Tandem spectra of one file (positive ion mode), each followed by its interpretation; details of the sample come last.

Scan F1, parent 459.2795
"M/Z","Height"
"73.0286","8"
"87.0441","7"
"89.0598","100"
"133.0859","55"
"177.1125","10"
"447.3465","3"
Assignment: Tentatively decaethylene glycol, OCCOCCOCCOCCOCCOCCOCCOCCOCCOCCO (C20H42O11, [M+H]+). Likely class: Organooxygen compounds. Eluted at 50 s.
Candidates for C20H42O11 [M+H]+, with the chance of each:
decaethylene glycol, OCCOCCOCCOCCOCCOCCOCCOCCOCCOCCO 67%
not listed 33%
Peak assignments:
177.1125 C8H17O4+
133.0859 C6H13O3+
89.0598 C4H9O2+
87.0441 C4H7O2+
73.0286 C3H5O2+

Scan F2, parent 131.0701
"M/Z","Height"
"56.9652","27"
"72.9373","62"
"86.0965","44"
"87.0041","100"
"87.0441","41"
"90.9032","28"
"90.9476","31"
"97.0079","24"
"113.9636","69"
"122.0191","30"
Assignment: Low-mass fragments fit 87.0441 C4H7O2+. Eluted at 47 s.

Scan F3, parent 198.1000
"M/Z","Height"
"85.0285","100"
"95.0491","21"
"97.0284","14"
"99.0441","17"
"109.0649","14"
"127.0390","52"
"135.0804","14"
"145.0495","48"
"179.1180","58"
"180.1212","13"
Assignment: Low-mass fragments fit 127.0390 C6H7O3+. Eluted at 50 s.

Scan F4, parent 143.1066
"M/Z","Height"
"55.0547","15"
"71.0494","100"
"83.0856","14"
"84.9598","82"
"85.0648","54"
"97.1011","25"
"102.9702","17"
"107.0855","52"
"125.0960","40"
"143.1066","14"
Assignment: C8H15O2+; most likely C8H14O2 as [M+H]+. No structure assigned. Eluted at 51 s.
Peak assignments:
143.1066 precursor
125.0960 C8H13O+ (loss of H2O)
107.0855 C8H11+ (loss of 2 H2O)
97.1011 C7H13+ (loss of CH2O2)
85.0648 C5H9O+ (loss of C3H6O)
83.0856 C6H11+ (loss of C2H4O2)
71.0494 C4H7O+ (loss of C4H8O)
55.0547 C4H7+ (loss of C4H8O2)

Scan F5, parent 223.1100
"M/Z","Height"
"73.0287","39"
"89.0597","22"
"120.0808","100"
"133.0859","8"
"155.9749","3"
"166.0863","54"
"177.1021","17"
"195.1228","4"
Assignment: Low-mass fragments fit 133.0859 C6H13O3+, 89.0597 C4H9O2+, 73.0287 C3H5O2+. Eluted at 55 s.

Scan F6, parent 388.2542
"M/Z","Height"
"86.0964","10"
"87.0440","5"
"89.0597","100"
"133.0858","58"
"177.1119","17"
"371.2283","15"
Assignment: Likely Octaethylene glycol, OCCOCCOCCOCCOCCOCCOCCOCCO (C16H34O9, [M+NH4]+). Likely class: Organooxygen compounds. Eluted at 46 s.
Candidates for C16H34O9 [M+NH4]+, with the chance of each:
Octaethylene glycol, OCCOCCOCCOCCOCCOCCOCCOCCO 90%
not listed 10%
Peak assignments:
371.2283 C16H35O9+ (loss of NH3)
177.1119 C8H17O4+
133.0858 C6H13O3+
89.0597 C4H9O2+
87.0440 C4H7O2+

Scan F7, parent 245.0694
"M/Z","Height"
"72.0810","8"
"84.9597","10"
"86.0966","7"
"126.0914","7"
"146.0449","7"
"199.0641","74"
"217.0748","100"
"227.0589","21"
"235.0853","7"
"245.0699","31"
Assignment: Reads as metal adduct ion. Eluted at 52 s.

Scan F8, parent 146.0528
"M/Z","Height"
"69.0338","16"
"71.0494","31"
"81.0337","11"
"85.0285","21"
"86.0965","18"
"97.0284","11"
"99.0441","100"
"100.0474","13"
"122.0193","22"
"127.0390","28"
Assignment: Low-mass fragments fit 71.0494 C4H7O+, 69.0338 C4H5O+. Eluted at 54 s.

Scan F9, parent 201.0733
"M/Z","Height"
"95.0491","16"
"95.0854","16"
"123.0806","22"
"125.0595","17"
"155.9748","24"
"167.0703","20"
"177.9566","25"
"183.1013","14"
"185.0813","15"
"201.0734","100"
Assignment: Reads as inorganic or metal-containing ion. A better scan would help confirm this. Eluted at 58 s.

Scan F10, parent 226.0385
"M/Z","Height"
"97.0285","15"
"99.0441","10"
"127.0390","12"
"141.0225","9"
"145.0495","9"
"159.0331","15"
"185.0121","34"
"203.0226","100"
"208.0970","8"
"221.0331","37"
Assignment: Reads as metal adduct ion. Eluted at 48 s.

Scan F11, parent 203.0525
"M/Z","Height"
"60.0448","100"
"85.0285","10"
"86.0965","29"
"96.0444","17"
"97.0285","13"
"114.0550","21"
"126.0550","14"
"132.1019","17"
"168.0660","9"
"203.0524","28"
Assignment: Low-mass fragments fit 126.0550 C6H8NO2+, 96.0444 C5H6NO+, 60.0448 C2H6NO+. Eluted at 54 s.

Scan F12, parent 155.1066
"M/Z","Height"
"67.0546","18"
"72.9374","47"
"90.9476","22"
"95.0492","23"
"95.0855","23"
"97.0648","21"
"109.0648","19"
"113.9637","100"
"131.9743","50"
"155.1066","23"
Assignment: C9H15O2+; most likely C9H14O2 as [M+H]+. No structure assigned. Much of the strong signal is not assigned to this ion. Eluted at 57 s.

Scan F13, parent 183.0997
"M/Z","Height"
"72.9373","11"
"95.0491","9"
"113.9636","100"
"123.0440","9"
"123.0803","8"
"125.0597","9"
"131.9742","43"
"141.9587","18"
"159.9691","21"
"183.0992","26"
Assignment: Reads as inorganic or metal-containing ion. A better scan would help confirm this. Eluted at 45 s.

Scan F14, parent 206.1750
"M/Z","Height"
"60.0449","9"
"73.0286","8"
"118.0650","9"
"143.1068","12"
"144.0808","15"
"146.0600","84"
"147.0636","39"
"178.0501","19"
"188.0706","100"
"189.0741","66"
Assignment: Best ion formula, uncertain: C10H24NO3+. A better scan would help confirm this. Much of the strong signal is not assigned to this ion. Eluted at 55 s.

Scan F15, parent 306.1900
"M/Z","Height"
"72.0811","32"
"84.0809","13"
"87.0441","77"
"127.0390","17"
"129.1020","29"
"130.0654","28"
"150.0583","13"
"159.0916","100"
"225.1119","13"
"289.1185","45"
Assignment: Best ion formula, uncertain: C14H28NO6+. A better scan would help confirm this. Eluted at 45 s.
Peak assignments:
225.1119 C12H17O4+ (loss of C2H11NO2)
130.0654 C9H8N+
127.0390 C6H7O3+
87.0441 C4H7O2+
84.0809 C5H10N+
72.0811 C4H10N+

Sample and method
Source given for the study: environmental samples
Mass spectrometer: Q Exactive
Preparation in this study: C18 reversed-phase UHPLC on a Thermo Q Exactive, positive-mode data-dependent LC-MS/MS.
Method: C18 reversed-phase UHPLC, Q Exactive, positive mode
Dataset: EMP 500 Metabolomics
Tags: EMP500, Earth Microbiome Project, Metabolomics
